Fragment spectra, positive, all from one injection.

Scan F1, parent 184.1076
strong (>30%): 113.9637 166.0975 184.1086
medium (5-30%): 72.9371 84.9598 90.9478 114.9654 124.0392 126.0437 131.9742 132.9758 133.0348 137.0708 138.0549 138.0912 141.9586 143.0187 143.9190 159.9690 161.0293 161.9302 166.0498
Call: C8H14N3O2+; most likely C8H13N3O2 as [M+H]+. No structure assigned. RT 2.2 min.

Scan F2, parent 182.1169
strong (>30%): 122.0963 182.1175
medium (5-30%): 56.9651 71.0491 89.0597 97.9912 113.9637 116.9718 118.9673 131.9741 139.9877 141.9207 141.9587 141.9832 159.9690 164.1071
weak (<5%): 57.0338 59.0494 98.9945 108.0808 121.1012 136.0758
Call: C10H16NO2+; most likely C10H15NO2 as [M+H]+. No structure assigned. (p = 0.90). RT 4.7 min.
Peaks:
- 182.1175 precursor
- 164.1071 C10H14NO+
- 122.0963 C8H12N+
- 121.1012 C9H13+
- 71.0491 C4H7O+
- 59.0494 C3H7O+
- 57.0338 C3H5O+

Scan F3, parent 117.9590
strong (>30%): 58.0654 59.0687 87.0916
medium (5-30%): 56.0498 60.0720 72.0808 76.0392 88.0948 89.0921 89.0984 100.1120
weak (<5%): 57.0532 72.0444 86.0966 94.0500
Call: Formula: undetermined. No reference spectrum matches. RT 12.0 min.

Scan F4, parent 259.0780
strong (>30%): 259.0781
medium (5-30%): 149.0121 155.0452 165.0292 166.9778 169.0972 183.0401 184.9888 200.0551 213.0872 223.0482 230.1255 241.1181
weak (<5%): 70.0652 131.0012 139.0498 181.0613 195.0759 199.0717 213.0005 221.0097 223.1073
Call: Low-mass fragments fit 139.0498 C6H7N2O2+. Formula: undetermined. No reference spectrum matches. RT 0.7 min.

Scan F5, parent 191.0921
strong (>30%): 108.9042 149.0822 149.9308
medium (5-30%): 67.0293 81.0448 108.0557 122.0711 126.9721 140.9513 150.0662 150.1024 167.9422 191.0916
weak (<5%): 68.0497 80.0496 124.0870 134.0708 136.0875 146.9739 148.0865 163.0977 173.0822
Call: Composition C9H11N4O+; not identified further. RT 9.7 min.

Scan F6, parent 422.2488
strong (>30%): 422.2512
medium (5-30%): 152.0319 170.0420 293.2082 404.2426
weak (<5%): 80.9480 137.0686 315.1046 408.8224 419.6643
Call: Best ion formula, uncertain: C21H37NNaO6+. (p = 0.78). RT 6.4 min.
Peaks:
- 422.2512 precursor
- 293.2082 C16H30NaO3+
- 170.0420 C5H9NNaO4+
- 152.0319 C5H7NNaO3+
Chance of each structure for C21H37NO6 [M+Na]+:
- 2-(2-oxohexadecanoylamino)pentanedioic acid, CCCCCCCCCCCCCCC(=O)C(=O)NC(CCC(=O)O)C(=O)O 8%
- CCCCCC(=O)CCCCCCCCCC(=O)NC(CCC(=O)O)C(=O)O (in silico) 5%
- other 87%

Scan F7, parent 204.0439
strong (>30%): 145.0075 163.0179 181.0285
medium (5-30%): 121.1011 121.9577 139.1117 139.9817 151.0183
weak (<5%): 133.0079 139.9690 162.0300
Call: Formula: undetermined. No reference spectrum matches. RT 4.3 min.

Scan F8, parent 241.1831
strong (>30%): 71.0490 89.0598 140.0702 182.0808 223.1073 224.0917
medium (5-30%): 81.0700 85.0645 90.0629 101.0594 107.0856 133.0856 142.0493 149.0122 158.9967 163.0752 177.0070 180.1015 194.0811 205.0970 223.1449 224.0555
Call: Formula: undetermined. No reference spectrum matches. RT 2.6 min.

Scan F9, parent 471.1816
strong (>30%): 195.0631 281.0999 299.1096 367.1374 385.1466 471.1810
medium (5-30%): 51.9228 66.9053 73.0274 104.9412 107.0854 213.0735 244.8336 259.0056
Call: [M+Na]+ of C20H32O11, probably CC(O)CC(=O)OC(C)CC(=O)OC(C)CC(=O)OC(C)CC(=O)OC(C)CC(=O)O. Class: Carboxylic acids and derivatives. (p = 0.78). RT 4.9 min.
Peaks:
- 471.1810 precursor
- 385.1466 C16H26NaO9+
- 299.1096 C12H20NaO7+
- 281.0999 C12H18NaO6+
- 259.0056 C7H8NaO9+
- 213.0735 C8H14NaO5+
- 195.0631 C8H12NaO4+
- 107.0854 C8H11+
- 73.0274 C3H5O2+
Chance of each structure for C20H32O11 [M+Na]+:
- CC(O)CC(=O)OC(C)CC(=O)OC(C)CC(=O)OC(C)CC(=O)OC(C)CC(=O)O 78%
- other 22%

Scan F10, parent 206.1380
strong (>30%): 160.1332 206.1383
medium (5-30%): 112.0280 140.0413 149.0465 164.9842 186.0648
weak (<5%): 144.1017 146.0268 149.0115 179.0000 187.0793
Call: [M+H]+ of C9H19NO4; a weak lead is CC(C)CC(NC(C)C(O)O)C(=O)O or something close to it. Class: Carboxylic acids and derivatives. (p = 0.52). RT 0.7 min.
Peaks:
- 206.1383 precursor
- 160.1332 C8H18NO2+
Chance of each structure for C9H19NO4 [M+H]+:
- CC(C)CC(NC(C)C(O)O)C(=O)O 52%
- other 48%

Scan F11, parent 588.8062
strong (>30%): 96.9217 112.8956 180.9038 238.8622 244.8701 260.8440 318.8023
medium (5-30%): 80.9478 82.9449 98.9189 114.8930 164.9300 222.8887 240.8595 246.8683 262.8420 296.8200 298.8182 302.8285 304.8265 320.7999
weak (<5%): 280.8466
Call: Reads as inorganic or metal-containing ion. (p = 0.65). RT 0.6 min.

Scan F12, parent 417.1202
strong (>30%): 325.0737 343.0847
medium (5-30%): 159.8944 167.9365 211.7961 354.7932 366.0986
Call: Best ion formula, uncertain: C21H22ClN2O5+. (p = 0.68). RT 4.6 min.
Peaks:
- 343.0847 C18H16ClN2O3+
- 325.0737 C18H14ClN2O2+
Chance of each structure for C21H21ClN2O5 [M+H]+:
- CCOC(=O)C1CCN(c2ccc([N+](=O)[O-])cc2C(=O)c2ccc(Cl)cc2)CC1 46%
- other 54%

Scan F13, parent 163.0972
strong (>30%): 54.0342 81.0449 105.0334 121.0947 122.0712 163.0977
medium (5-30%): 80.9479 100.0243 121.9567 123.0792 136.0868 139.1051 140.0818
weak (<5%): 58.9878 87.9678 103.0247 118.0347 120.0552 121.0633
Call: Composition C8H11N4+; not identified further. RT 8.0 min.

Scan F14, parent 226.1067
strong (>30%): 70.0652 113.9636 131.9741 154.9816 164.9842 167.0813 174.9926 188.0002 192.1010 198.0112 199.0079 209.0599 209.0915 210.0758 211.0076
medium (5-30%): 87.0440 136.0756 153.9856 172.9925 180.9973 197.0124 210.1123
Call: Best ion formula, uncertain: C11H16NO4+. Some main peaks are unassigned, so the spectrum may be mixed. RT 2.2 min.

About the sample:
Organism: Ceratotherium simum
Instrument: Q Exactive
Preparation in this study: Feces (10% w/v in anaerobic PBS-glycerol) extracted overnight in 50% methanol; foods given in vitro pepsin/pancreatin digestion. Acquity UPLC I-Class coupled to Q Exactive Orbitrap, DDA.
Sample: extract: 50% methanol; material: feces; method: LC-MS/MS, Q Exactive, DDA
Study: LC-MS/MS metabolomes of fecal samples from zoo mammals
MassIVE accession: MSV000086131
